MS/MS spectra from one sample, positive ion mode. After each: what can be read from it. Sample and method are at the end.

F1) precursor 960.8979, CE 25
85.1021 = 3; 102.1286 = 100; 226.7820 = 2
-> Best ion formula, uncertain: C61H118NO6+. Elutes at 17.1 min.

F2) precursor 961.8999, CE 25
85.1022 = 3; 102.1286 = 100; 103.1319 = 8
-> Best ion formula, uncertain: C61H118NO6+. The selected precursor is its M+1 isotope peak. Elutes at 17.1 min.

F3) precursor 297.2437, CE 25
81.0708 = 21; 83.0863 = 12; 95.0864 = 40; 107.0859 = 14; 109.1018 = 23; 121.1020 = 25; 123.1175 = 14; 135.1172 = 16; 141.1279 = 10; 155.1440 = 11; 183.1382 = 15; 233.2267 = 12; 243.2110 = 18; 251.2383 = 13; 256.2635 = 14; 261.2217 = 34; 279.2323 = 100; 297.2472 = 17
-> Composition C18H33O3+; not identified further. Elutes at 17.2 min.
Peak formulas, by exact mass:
  297.2472: C18H33O3+ (precursor)
  251.2383: C17H31O+ (loss of CH2O2)
  155.1440: C10H19O+ (loss of C8H14O2)
  141.1279: C9H17O+ (loss of C9H16O2)
  135.1172: C10H15+ (loss of C8H18O3)
  123.1175: C9H15+ (loss of C9H18O3)
  121.1020: C9H13+ (loss of C9H20O3)
  109.1018: C8H13+ (loss of C10H20O3)
  107.0859: C8H11+ (loss of C10H22O3)
  95.0864: C7H11+
  83.0863: C6H11+
  81.0708: C6H9+

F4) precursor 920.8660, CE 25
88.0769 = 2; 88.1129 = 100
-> Best ion formula, uncertain: C58H114NO6+. A better scan would help confirm this. Elutes at 17.2 min.

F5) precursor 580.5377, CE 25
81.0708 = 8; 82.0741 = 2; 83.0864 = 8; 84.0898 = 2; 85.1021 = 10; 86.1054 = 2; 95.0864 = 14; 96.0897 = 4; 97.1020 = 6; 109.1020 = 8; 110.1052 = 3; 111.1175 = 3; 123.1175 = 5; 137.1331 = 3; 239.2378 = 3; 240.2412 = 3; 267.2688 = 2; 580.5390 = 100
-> By mass alone: 137.1331 C10H17+, 123.1175 C9H15+, 111.1175 C8H15+, 109.1020 C8H13+, 97.1020 C7H13+, 95.0864 C7H11+, 85.1021 C6H13+, 83.0864 C6H11+, 81.0708 C6H9+. Elutes at 17.1 min.

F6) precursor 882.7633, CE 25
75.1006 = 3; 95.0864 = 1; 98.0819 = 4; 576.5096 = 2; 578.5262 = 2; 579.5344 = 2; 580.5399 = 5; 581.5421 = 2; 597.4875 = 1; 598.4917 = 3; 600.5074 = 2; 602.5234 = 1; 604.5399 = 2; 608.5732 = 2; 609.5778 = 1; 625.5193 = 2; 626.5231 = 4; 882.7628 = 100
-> Composition C55H102NaO6+; not identified further. The selected precursor is its M+1 isotope peak. Elutes at 17.1 min.

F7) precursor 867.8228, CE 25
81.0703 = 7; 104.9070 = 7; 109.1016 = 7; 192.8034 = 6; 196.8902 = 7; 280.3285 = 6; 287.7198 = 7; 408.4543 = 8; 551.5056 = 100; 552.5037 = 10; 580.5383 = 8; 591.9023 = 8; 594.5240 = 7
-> Best ion formula, uncertain: C54H108NO6+. The selected precursor is its M+1 isotope peak. Elutes at 17.1 min.

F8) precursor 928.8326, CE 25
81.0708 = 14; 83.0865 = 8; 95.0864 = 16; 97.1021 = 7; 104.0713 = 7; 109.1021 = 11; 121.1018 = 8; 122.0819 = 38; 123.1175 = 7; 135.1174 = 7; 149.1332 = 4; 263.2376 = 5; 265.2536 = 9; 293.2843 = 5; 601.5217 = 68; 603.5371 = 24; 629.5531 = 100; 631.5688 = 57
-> Composition C59H110NO6+; not identified further. Elutes at 17.1 min.

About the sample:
Sample origin: Mus musculus
Mass spectrometer: Thermo Q Exactive Plus Orbitrap
Study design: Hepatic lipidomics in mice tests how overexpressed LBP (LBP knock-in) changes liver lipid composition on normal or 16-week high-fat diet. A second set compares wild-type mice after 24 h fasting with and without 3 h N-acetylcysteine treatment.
Sample: treatment: normal diet; time: 16 weeks; genotype: wild type; method: positive mode, reversed phase C18; material: liver
Title: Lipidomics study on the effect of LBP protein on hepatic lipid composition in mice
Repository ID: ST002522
